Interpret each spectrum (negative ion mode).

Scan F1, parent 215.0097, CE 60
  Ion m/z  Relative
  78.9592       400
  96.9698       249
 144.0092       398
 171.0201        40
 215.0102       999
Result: Ion C10H3N2O4-, likely [M-H]- of C10H4N2O4; structure open. RT = 208 s

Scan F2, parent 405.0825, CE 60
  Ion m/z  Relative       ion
  93.0346        51  C6H5O-
  96.9602        99
 109.0295        56 C6H5O2-
 119.0503       999  C8H7O-
 123.0454        41 C7H7O2-
 163.0403       325 C9H7O3-
 241.0027       110
 289.0721        50 C15H13O6-
Result: Ion formula probably C19H17O10-. A better scan would help confirm this. Estimated probability 0.72. The spectrum may be mixed. RT = 209 s.
Ranked candidates for C19H18O10 [M-H]-: O=C(O)CC(OC1Cc2c(O)cc(O)cc2OC1c1ccc(O)c(O)c1)C(=O)O, p=0.13; O=C(O)CC(O)C(=O)OC1Cc2c(O)cc(O)cc2OC1c1ccc(O)c(O)c1, p=0.03; something else, p=0.84

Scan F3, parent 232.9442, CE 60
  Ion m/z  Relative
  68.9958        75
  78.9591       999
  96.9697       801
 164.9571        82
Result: Reads as inorganic or metal-containing ion. Estimated probability 0.80. RT = 182 s

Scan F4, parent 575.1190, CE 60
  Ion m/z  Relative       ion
  57.0343       267  C3H5O-
  93.0353       305  C6H5O-
 109.0297       253 C6H5O2-
 110.9758       267
 123.0454       308 C7H7O2-
 125.0247       999 C6H5O3-
 161.0251       380 C9H5O3-
 175.0410       343 C10H7O3-
 243.0307       560 C13H7O5-
 400.9952       305
 401.0518       299 C19H13O10-
 407.0838       414
 407.1418       308
 496.9558       303
Result: Ion formula probably C30H23O12-. Estimated probability 0.89. RT = 220 s.
Ranked candidates: O=C1C=C2c3c(cc(O)c4c3OC(c3ccc(O)c(O)c3)C(O)C4)OC23CC1(O)OC1Cc2c(O)cc(O)cc2OC13 as [M-H]-, p=0.34; Procyanidin, Oc1cc(O)c2c(c1)OC(c1ccc(O)c(O)c1)C(OC1(c3ccc(O)c(O)c3)Oc3cc(O)cc(O)c3C(O)C1O)C2 as [M-H-H2O]-, p=0.09; O=C1C=C2c3c(cc(O)c4c3OC(c3ccc(O)c(O)c3)C(O)C4)OC2(C2Oc3cc(O)cc(O)c3CC2O)CC1=O as [M-H]-, p=0.04; Oc1cc(O)c2c(c1)OC1(c3ccc(O)c(O)c3)c3c(cc4c(c3O)CC(O)C(c3ccc(O)c(O)c3)O4)OC2C1O as [M-H]-, p=0.04; something else, p=0.49

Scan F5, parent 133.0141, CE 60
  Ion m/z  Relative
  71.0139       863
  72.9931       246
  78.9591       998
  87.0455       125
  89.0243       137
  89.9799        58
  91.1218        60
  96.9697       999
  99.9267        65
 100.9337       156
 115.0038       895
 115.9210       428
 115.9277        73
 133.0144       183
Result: The ion is C4H5O5-. RT = 182 s

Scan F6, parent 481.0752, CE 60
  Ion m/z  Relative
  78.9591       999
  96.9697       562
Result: Reads as inorganic or metal-containing ion. Estimated probability 0.65. RT = 225 s

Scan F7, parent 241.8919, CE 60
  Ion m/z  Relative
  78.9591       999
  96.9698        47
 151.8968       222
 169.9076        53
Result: Reads as inorganic or metal-containing ion. Estimated probability 0.80. RT = 229 s

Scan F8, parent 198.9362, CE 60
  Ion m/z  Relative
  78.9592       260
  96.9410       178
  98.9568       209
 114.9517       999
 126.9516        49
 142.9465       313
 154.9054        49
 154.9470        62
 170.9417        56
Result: Reads as inorganic or metal-containing ion. Estimated probability 0.80. RT = 229 s

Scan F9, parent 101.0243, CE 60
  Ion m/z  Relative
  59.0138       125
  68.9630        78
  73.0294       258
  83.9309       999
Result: The ion is C4H5O3-. Possibly formed in the source. The spectrum may be mixed. RT = 184 s

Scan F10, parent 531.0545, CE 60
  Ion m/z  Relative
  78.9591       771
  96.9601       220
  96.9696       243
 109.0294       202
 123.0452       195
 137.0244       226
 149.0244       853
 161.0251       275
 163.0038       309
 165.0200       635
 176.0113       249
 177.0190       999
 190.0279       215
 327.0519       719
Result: Fragments with one fitting formula: 123.0452 C7H7O2-, 109.0294 C6H5O2-. RT = 218 s

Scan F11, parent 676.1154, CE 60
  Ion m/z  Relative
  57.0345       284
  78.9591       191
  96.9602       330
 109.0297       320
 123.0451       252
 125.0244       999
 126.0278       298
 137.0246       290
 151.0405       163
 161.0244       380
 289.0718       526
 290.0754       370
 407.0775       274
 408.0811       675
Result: Fragments with one fitting formula: 125.0244 C6H5O3-, 123.0451 C7H7O2-, 109.0297 C6H5O2-, 57.0345 C3H5O-. RT = 217 s

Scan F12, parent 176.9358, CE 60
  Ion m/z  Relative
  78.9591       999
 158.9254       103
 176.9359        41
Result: Neutral losses: H2O to 158.9254, H3PO4 to 78.9591. RT = 230 s

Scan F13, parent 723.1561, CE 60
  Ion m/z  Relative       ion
  57.0345       255  C3H5O-
  83.0138       256 C4H3O2-
 109.0294       437 C6H5O2-
 125.0245       999 C6H5O3-
 133.0295       196 C8H5O2-
 137.0241       528 C7H5O3-
 145.0148       192 C5H5O5-
 151.0037       570
 161.0251       597 C9H5O3-
 163.0042       187
 165.0194       309 C8H5O4-
 177.0198       214 C9H5O4-
 183.0304       226 C8H7O5-
 289.0721       327 C15H13O6-
Result: Ion formula probably C35H31O17-. Estimated probability 0.78. RT = 237 s

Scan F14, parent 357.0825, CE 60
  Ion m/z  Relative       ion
  85.0296       290 C4H5O2-
  93.0347       102  C6H5O-
 127.0404        58 C6H7O3-
 149.0249        74 C8H5O3-
 150.0333        49
 165.0556        45 C9H9O3-
 191.0563       999 C7H11O6-
Result: [M-H]- of C15H18O10; a weak lead is COc1cc(C(=O)OC2CC(O)(C(=O)O)CC(O)C2O)cc(O)c1O or something close to it. Class: Organooxygen compounds. Estimated probability 0.52. RT = 218 s.
Ranked candidates for C15H18O10 [M-H]-: COc1cc(C(=O)OC2CC(O)(C(=O)O)CC(O)C2O)cc(O)c1O, p=0.21; something else, p=0.79

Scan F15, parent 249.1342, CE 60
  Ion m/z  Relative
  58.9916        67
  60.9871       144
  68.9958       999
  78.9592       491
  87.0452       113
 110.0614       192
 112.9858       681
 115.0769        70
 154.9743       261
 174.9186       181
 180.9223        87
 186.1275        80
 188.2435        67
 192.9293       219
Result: Fragments with one fitting formula: 115.0769 C6H11O2-, 110.0614 C6H8NO-, 87.0452 C4H7O2-. RT = 234 s

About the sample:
Sample origin: Quercus ilex
MS platform: Thermo Q Exactive Orbitrap
Study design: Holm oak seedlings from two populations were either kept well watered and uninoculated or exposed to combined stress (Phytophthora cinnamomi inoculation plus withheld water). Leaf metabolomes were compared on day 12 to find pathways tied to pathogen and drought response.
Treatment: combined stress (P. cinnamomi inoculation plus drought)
Method: negative mode
Material: leaf
Time: day 12
This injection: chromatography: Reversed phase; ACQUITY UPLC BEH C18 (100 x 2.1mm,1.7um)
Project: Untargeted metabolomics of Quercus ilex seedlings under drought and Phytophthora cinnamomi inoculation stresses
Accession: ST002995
